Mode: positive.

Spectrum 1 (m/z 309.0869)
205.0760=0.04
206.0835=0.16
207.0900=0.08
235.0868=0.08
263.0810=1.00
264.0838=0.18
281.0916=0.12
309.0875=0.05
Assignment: Precursor loses CO to 281.0916, CH2O2 to 263.0810. [M+H]+ of C17H12N2O4, probably Flazin, O=C(O)c1cc2c([nH]c3ccccc32)c(-c2ccc(CO)o2)n1. Class: Harmala alkaloids. (p = 0.81). RT = 273 s.
Ranked candidates for C17H12N2O4 [M+H]+: 81% Flazin, O=C(O)c1cc2c([nH]c3ccccc32)c(-c2ccc(CO)o2)n1; 19% not listed

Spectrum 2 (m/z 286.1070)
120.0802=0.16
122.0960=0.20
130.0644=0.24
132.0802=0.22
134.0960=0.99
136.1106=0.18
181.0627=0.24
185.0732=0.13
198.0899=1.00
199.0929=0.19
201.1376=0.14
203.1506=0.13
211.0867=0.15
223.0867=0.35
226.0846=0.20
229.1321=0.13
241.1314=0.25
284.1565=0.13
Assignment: Precursor loses C2H4O2 to 226.0846. Tentative composition C16H16NO4+. (p = 0.81). RT = 240 s

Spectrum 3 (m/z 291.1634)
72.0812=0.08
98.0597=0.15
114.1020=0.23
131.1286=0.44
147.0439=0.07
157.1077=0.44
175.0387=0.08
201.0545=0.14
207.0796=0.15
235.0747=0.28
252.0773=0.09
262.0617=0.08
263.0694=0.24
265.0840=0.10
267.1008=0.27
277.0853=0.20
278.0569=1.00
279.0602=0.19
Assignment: By mass alone: 131.1286 C5H15N4+, 114.1020 C5H12N3+, 72.0812 C4H10N+. No formula scored well. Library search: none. RT = 212 s

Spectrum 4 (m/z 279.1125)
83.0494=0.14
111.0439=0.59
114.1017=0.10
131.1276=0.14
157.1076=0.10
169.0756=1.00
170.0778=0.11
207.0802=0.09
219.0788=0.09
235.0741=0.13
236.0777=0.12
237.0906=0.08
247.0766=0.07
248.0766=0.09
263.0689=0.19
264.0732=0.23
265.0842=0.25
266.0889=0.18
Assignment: Tentative composition C17H15N2O2+. (p = 0.54). RT = 219 s.
Ranked candidates for C17H14N2O2 [M+H]+: 13% OCc1ccc(Cn2c3ccccc3c3ccncc32)o1 (in silico); 87% not listed

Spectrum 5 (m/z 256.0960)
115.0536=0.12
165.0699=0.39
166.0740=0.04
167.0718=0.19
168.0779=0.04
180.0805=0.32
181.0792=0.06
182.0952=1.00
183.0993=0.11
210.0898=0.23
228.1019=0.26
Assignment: Precursor loses CH2O2 to 210.0898, C2H2O3 to 182.0952. Tentatively O=Cc1ccc2n1C(Cc1ccccc1)C(=O)OC2 (C15H13NO3, [M+H]+). (p = 0.63). RT = 269 s.
Ranked candidates for C15H13NO3 [M+H]+: 63% O=Cc1ccc2n1C(Cc1ccccc1)C(=O)OC2; 4% O=C(O)Cc1cc2c([nH]1)C(=O)c1ccccc1CC2; 33% not listed

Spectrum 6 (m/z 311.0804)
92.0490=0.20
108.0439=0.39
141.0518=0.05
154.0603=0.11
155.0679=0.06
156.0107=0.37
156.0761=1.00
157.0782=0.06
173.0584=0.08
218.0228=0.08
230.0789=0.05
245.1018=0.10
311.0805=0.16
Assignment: [M+H]+ of C12H14N4O4S, probably Sulfadimethoxine, COc1cc(NS(=O)(=O)c2ccc(N)cc2)nc(OC)n1. Class: Benzene and substituted derivatives. (p = 0.79). RT = 263 s.
Ranked candidates for C12H14N4O4S [M+H]+: 79% Sulfadimethoxine, COc1cc(NS(=O)(=O)c2ccc(N)cc2)nc(OC)n1; 9% sulphamoprine, COc1cc(OC)nc(NS(=O)(=O)c2ccc(N)cc2)n1; 5% Sulfadoxine, COc1ncnc(NS(=O)(=O)c2ccc(N)cc2)c1OC; 7% not listed

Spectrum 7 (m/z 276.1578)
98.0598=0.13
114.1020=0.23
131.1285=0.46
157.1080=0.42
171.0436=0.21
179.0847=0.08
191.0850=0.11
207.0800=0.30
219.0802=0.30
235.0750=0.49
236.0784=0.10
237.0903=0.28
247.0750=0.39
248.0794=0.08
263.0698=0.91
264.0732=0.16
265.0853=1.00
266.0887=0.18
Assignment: By mass alone: 131.1285 C5H15N4+, 114.1020 C5H12N3+. No formula scored well. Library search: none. RT = 210 s

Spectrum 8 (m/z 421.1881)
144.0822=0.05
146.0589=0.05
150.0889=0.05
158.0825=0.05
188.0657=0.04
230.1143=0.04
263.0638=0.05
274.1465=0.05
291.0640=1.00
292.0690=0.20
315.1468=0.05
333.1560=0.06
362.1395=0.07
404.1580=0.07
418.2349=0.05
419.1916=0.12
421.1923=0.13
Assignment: Tentative composition C23H25N4O4+. (p = 0.55). RT = 286 s

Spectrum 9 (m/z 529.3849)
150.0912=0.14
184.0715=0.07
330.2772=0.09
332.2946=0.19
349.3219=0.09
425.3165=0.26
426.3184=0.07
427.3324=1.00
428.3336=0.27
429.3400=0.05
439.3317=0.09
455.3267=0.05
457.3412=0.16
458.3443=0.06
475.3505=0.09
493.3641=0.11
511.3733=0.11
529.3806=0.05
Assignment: Precursor loses H2O to 511.3733, 2 H2O to 493.3641. Tentative composition C28H53N2O7+. (p = 0.69). RT = 328 s

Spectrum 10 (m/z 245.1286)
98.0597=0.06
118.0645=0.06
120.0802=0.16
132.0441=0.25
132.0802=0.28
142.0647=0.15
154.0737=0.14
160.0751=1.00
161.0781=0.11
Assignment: C14H17N2O2+; most likely C14H16N2O2 as [M+H]+. No structure assigned. (p = 0.78). RT = 222 s.
Ranked candidates for C14H16N2O2 [M+H]+: 12% CC1Cc2ccccc2N1C(=O)C(=O)NC1CC1; 6% N-[2-(5-hydroxy-1H-indol-3-yl)ethyl]cyclopropanecarboxamide, O=C(NCCc1c[nH]c2ccc(O)cc12)C1CC1; 4% CC=CC(=O)NCCc1c[nH]c2ccc(O)cc12 (in silico); 3% C=C(C)C(=O)NCCc1c[nH]c2ccc(O)cc12 (in silico); 75% not listed

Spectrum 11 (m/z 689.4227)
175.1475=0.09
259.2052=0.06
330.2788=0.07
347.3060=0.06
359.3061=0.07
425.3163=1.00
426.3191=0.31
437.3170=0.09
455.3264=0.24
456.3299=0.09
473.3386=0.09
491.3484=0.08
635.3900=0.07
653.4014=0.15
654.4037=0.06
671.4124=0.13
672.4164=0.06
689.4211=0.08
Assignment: Precursor loses H2O to 671.4124, 2 H2O to 653.4014. No formula scored well. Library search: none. RT = 328 s

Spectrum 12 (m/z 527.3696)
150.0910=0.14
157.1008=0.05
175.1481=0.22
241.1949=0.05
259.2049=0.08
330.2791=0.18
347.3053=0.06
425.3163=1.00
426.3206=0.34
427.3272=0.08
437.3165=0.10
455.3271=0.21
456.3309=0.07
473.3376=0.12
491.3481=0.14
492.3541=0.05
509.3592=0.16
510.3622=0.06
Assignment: Precursor loses H2O to 509.3592, 2 H2O to 491.3481, 3 H2O to 473.3376. C28H51N2O7+; most likely C28H50N2O7 as [M+H]+. No structure assigned. (p = 0.85). RT = 333 s

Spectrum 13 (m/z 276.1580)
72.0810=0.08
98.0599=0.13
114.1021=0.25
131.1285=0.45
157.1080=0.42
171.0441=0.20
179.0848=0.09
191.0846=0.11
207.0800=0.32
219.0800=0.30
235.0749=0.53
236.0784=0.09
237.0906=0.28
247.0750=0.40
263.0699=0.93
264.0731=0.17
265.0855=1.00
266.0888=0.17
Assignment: By mass alone: 131.1285 C5H15N4+, 114.1021 C5H12N3+, 98.0599 C5H8NO+, 72.0810 C4H10N+. No formula scored well. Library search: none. RT = 212 s

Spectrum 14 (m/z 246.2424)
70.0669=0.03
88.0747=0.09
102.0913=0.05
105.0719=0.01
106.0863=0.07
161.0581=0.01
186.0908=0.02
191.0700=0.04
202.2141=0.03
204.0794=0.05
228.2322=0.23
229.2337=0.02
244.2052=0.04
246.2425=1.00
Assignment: Precursor loses H2O to 228.2322. C14H32NO2+; most likely C14H31NO2 as [M+H]+. No structure assigned. A better scan would help confirm this. (p = 0.83). RT = 303 s.
Ranked candidates: 20% 3-(undecylamino)propane-1,2-diol, CCCCCCCCCCCNCC(O)CO as [M+H]+; 6% Myristic acid, CCCCCCCCCCCCCC(=O)O as [M+NH4]+; 74% not listed

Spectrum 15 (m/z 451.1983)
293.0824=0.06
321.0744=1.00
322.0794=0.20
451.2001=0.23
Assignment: Formula candidates: C24H27N4O5+ (score 0.22, explains 70%). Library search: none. RT = 288 s

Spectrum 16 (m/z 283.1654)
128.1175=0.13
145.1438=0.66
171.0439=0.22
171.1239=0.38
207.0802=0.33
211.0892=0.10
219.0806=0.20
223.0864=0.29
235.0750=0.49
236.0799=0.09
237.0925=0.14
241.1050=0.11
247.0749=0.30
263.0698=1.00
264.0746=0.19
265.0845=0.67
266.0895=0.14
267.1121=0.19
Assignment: By mass alone: 145.1438 C6H17N4+, 128.1175 C6H14N3+. No formula scored well. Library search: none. RT = 215 s

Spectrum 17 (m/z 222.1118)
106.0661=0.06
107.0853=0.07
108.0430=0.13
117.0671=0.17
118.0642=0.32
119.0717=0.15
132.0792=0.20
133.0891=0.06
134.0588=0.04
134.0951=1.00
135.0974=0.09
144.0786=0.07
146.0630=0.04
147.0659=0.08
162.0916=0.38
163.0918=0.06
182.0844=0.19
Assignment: C12H16NO3+; most likely C12H15NO3 as [M+H]+. No structure assigned. (p = 0.82). RT = 257 s

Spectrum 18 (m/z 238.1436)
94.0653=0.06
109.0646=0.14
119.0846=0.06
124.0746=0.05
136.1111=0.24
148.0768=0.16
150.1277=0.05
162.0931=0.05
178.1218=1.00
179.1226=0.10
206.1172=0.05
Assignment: Precursor loses C2H4O2 to 178.1218. C13H20NO3+; most likely C13H19NO3 as [M+H]+. No structure assigned. (p = 0.84). RT = 330 s

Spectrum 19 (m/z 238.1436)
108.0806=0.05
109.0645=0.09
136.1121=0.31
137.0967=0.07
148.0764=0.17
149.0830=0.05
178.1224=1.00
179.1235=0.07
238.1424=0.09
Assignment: Precursor loses C2H4O2 to 178.1224. C13H20NO3+; most likely C13H19NO3 as [M+H]+. No structure assigned. (p = 0.86). RT = 325 s

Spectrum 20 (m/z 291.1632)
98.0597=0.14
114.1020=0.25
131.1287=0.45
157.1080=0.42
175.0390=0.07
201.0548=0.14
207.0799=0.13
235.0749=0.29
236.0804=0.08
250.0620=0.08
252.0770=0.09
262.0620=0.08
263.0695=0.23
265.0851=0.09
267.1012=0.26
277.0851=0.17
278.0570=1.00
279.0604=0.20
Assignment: By mass alone: 131.1287 C5H15N4+, 114.1020 C5H12N3+. No formula scored well. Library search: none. RT = 211 s

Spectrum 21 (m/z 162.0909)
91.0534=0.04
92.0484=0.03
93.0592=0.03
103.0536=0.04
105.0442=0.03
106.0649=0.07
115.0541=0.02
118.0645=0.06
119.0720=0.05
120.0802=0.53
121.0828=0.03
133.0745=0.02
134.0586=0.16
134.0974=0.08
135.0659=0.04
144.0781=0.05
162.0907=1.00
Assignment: Precursor loses C2H4 to 134.0586, C2H2O to 120.0802. C10H12NO+; most likely C10H11NO as [M+H]+. No structure assigned. A better scan would help confirm this. (p = 0.80). RT = 249 s

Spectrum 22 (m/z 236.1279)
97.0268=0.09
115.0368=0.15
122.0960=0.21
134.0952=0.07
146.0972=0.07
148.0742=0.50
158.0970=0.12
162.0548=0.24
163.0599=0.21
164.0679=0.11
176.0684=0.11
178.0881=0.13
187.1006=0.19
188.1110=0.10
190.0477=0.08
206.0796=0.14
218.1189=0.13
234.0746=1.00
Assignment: C13H18NO3+; most likely C13H17NO3 as [M+H]+. No structure assigned. RT = 270 s

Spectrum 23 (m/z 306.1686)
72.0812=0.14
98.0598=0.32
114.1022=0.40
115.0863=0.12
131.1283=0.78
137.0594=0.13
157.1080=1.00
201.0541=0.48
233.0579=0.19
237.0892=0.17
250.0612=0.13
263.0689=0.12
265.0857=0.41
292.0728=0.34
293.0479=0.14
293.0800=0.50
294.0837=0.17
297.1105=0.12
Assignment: Tentative composition C15H25NNaO4+. This ion alone may not settle the call. Some main peaks are unassigned, so the spectrum may be mixed. RT = 215 s

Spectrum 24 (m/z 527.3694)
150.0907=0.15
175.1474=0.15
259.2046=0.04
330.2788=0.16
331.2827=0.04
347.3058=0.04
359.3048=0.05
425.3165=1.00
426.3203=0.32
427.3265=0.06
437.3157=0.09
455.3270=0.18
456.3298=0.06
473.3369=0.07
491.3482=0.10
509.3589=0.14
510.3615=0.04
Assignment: Precursor loses H2O to 509.3589. C28H51N2O7+; most likely C28H50N2O7 as [M+H]+. No structure assigned. (p = 0.86). RT = 335 s

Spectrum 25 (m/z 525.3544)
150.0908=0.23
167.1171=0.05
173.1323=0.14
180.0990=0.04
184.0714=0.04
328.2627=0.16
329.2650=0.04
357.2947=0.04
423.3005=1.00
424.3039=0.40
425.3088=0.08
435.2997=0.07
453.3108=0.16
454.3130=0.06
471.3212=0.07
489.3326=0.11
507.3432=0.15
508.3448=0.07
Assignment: Precursor loses H2O to 507.3432, 2 H2O to 489.3326. C28H49N2O7+; most likely C28H48N2O7 as [M+H]+. No structure assigned. (p = 0.77). RT = 318 s

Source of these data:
Source given for the study: food metagenome
MS platform: maXis
Material: Grain_mixture_only_brewing
Food category: food_source_plant
Method: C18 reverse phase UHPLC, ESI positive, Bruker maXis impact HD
Setting: solid material, frozen
Extract: ethanol-water (19:1)
Project: GFOP - Food - Beverage - Data set 1
Tags: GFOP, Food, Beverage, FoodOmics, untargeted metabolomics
